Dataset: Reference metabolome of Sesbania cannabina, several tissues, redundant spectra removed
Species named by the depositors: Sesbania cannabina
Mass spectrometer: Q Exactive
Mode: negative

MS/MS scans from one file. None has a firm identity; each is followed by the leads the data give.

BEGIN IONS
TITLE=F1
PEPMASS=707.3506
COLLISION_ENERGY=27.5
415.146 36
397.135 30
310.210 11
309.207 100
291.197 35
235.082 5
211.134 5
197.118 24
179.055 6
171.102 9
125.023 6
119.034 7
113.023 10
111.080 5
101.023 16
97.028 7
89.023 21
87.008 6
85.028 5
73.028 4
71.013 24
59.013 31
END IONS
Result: Ion formula probably C33H55O16-.
Peak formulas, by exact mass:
  415.146: C15H27O13-
  397.135: C15H25O12-
  309.207: C18H29O4-
  291.197: C18H27O3-
  235.082: C9H15O7-
  211.134: C12H19O3-
  197.118: C11H17O3-
  179.055: C6H11O6-
  171.102: C9H15O3-

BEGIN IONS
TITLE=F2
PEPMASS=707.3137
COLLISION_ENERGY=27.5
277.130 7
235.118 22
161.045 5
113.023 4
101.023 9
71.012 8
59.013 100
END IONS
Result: Formula candidates: C33H47N4O13- (95% of fragment height). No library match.

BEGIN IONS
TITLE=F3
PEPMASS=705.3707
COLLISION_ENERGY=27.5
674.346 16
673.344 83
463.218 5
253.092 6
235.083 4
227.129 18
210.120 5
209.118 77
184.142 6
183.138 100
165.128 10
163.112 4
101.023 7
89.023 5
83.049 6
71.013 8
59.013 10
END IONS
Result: Ion C34H57O15-, likely [M-H]- of C34H58O15; structure open.
Peak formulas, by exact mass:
  673.344: C33H53O14-
  463.218: C21H35O11-
  253.092: C9H17O8-
  235.083: C9H15O7-
  227.129: C12H19O4-
  209.118: C12H17O3-
  183.138: C11H19O2-
  165.128: C11H17O-
  163.112: C11H15O-

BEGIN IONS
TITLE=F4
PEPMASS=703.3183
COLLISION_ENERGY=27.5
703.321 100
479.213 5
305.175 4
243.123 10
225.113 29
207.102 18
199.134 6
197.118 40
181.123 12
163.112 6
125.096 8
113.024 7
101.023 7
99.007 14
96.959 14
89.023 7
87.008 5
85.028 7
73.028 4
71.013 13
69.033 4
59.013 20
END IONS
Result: Ion C33H51O16-, likely [M-H]- of C33H52O16; structure open.
Peak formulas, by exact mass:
  703.321: C33H51O16- precursor
  479.213: C21H35O12-
  305.175: C18H25O4-
  243.123: C12H19O5-
  225.113: C12H17O4-
  207.102: C12H15O3-
  199.134: C11H19O3-
  197.118: C11H17O3-
  181.123: C11H17O2-
  163.112: C11H15O-
  113.024: C5H5O3-

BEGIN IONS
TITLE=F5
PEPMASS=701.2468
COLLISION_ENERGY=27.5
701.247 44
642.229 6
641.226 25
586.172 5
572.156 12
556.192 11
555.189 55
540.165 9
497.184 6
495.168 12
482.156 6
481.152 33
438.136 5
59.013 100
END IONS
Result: Precursor loses C2H4O2 to 641.226, C6H10O4 to 555.189. Formula: undetermined. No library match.

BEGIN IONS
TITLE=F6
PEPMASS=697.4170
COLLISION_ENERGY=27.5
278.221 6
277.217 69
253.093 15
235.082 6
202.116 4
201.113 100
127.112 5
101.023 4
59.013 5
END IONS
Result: Ion formula probably C37H61O12-.
Peak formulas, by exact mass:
  277.217: C18H29O2-
  253.093: C9H17O8-
  235.082: C9H15O7-
  201.113: C10H17O4-

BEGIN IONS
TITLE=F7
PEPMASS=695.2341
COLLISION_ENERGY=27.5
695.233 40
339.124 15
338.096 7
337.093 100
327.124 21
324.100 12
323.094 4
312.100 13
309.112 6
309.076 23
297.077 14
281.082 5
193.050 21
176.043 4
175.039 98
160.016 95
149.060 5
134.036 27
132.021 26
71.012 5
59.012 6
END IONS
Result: Tentatively Pinoresinol-4'-o-[6'-o-(e)-feruloyl]-beta-glucopyranoside, COc1cc(C=CC(=O)OCC2OC(Oc3ccc(C4OCC5C(c6ccc(O)c(OC)c6)OCC45)cc3OC)C(O)C(O)C2O)ccc1O or a related isomer (C36H40O14, [M-H]-). Class: Lignan glycosides.
Peak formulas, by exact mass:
  695.233: C36H39O14- precursor
  339.124: C20H19O5-
  337.093: C16H17O8-
  327.124: C19H19O5-
  324.100: C19H16O5-•
  312.100: C18H16O5-•
  309.112: C19H17O4-
  297.077: C17H13O5-
  281.082: C17H13O4-
  193.050: C10H9O4-
  175.039: C10H7O3-
Possible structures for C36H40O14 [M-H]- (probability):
  COc1cc(C=CC(=O)OC2C(Oc3ccc(C4OCC5C(c6ccc(O)c(OC)c6)OCC45)cc3OC)OC(CO)C(O)C2O)ccc1O (in silico) (6%)
  COc1cc(C=CC(=O)OC2C(O)C(CO)OC(Oc3ccc(C4OCC5C(c6ccc(O)c(OC)c6)OCC45)cc3OC)C2O)ccc1O (in silico) (4%)
  Pinoresinol-4'-o-[6'-o-(e)-feruloyl]-beta-glucopyranoside, COc1cc(C=CC(=O)OCC2OC(Oc3ccc(C4OCC5C(c6ccc(O)c(OC)c6)OCC45)cc3OC)C(O)C(O)C2O)ccc1O (3%)
  none of these (87%)

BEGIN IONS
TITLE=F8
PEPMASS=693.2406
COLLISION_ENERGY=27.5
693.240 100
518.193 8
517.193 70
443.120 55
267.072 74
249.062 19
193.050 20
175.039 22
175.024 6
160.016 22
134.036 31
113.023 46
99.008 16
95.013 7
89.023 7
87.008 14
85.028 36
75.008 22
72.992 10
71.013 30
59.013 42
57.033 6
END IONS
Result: Formula candidates: C34H37N4O12- (97% of fragment height). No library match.

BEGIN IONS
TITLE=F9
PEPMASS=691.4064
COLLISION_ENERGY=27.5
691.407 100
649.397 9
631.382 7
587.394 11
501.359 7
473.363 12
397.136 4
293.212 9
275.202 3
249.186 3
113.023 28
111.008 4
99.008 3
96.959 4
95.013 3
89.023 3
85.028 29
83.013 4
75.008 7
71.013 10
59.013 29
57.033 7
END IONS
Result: Precursor loses C2H2O to 649.397. Formula: undetermined. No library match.

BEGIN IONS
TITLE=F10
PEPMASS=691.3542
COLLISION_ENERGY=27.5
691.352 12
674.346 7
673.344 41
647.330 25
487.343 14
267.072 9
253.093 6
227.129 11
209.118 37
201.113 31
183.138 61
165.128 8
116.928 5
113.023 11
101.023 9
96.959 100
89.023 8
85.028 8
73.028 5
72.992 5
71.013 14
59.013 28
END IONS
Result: Ion C33H55O15-, likely [M-H]- of C33H56O15; structure open.
Peak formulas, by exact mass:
  691.352: C33H55O15- precursor
  673.344: C33H53O14-
  647.330: C31H51O14-
  487.343: C30H47O5-
  267.072: C9H15O9-
  253.093: C9H17O8-
  227.129: C12H19O4-
  209.118: C12H17O3-
  201.113: C10H17O4-
  183.138: C11H19O2-
  165.128: C11H17O-

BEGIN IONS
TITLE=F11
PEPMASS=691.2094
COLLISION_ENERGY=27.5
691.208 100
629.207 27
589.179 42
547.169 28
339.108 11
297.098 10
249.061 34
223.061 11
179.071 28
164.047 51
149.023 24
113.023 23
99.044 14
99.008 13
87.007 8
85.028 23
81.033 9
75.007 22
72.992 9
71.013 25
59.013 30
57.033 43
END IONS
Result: Formula: undetermined. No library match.

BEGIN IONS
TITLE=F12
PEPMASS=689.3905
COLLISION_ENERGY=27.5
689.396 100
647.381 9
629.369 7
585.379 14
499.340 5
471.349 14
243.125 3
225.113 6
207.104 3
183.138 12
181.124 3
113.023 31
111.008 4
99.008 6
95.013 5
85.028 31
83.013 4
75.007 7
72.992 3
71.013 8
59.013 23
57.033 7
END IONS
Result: Precursor loses C2H2O to 647.381, C2H4O2 to 629.369. Formula: undetermined. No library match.

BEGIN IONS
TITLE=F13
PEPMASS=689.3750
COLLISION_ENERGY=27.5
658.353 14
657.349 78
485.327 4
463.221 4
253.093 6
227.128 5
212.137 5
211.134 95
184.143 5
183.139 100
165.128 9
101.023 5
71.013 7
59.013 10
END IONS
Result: Ion C34H57O14-, likely [M-H]- of C34H58O14; structure open.
Peak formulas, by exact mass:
  657.349: C33H53O13-
  253.093: C9H17O8-
  227.128: C12H19O4-
  211.134: C12H19O3-
  183.139: C11H19O2-
  165.128: C11H17O-

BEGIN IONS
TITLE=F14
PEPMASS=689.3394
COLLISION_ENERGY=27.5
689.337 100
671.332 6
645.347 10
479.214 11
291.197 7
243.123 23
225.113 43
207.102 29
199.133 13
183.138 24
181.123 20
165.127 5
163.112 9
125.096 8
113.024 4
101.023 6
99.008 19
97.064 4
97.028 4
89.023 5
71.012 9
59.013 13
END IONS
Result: A weak lead: MGDG 24:4;O5, C33H54O15, [M-H]-.
Peak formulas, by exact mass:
  689.337: C33H53O15- precursor
  479.214: C21H35O12-
  291.197: C18H27O3-
  243.123: C12H19O5-
  225.113: C12H17O4-
  207.102: C12H15O3-
  199.133: C11H19O3-
  183.138: C11H19O2-
  181.123: C11H17O2-
  163.112: C11H15O-
  113.024: C5H5O3-

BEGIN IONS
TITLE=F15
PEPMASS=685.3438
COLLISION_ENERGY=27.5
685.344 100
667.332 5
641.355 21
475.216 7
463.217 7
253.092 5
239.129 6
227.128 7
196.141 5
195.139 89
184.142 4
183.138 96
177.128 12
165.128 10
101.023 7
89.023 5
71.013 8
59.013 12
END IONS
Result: Ion formula probably C34H53O14-.
Peak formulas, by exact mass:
  685.344: C34H53O14- precursor
  667.332: C34H51O13-
  641.355: C33H53O12-
  463.217: C21H35O11-
  253.092: C9H17O8-
  239.129: C13H19O4-
  227.128: C12H19O4-
  195.139: C12H19O2-
  183.138: C11H19O2-
  177.128: C12H17O-
  165.128: C11H17O-
  101.023: C4H5O3-

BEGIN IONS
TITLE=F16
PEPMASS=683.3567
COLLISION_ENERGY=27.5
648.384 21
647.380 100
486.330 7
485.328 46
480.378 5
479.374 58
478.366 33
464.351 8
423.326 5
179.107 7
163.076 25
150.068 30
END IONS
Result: Ion C36H56ClO10-, likely [M+Cl]- of C36H56O10; structure open.
Peak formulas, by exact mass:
  647.380: C36H55O10-
  485.328: C30H45O5-
  479.374: C29H51O5-
  478.366: C29H50O5-•
  179.107: C11H15O2-
  163.076: C10H11O2-
  150.068: C9H10O2-•

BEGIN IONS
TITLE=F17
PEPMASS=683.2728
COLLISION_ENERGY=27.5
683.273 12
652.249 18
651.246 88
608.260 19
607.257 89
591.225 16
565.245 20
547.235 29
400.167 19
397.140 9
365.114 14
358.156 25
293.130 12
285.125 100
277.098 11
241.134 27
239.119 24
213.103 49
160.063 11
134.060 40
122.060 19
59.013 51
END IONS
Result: Precursor loses CH4O to 651.246. Fragments with one fitting formula: 160.063 C7H6N5-. Formula: undetermined. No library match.

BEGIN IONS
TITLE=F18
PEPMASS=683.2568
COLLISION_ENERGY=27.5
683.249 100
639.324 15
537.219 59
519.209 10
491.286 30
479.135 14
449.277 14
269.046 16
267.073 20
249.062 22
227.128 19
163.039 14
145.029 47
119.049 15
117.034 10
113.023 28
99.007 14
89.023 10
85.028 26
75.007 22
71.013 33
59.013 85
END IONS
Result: Formula candidates: C33H39N4O12- (90% of fragment height). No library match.

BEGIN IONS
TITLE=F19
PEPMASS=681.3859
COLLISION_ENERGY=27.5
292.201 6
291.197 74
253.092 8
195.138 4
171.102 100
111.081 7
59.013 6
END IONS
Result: Formula candidates: C37H53N4O8- (93% of fragment height). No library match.

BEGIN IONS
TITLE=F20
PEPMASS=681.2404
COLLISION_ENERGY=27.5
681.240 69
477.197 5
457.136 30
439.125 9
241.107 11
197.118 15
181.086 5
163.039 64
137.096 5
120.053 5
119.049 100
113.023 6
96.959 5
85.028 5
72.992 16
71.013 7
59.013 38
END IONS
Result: Formula candidates: C33H37N4O12- (88% of fragment height). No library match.

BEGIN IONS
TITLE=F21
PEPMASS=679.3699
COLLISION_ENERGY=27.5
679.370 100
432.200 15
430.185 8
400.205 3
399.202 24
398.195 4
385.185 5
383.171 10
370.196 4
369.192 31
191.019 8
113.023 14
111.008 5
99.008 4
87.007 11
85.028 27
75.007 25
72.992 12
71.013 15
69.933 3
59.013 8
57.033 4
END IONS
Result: Ion C36H55O12-, likely [M-H]- of C36H56O12; structure open.

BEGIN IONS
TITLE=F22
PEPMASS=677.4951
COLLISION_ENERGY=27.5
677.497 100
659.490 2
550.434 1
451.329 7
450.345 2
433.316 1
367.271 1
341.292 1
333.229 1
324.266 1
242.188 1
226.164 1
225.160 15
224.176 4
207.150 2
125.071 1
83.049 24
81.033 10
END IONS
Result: Ion formula probably C36H65N6O6-.
Peak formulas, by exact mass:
  677.497: C36H65N6O6- precursor
  550.434: C30H56N5O4-
  451.329: C24H43N4O4-
  450.345: C24H44N5O3-
  367.271: C19H35N4O3-
  341.292: C18H37N4O2-
  324.266: C18H34N3O2-
  242.188: C12H24N3O2-
  225.160: C12H21N2O2-
  224.176: C12H22N3O-
  207.150: C12H19N2O-
  81.033: C3H3N3-•
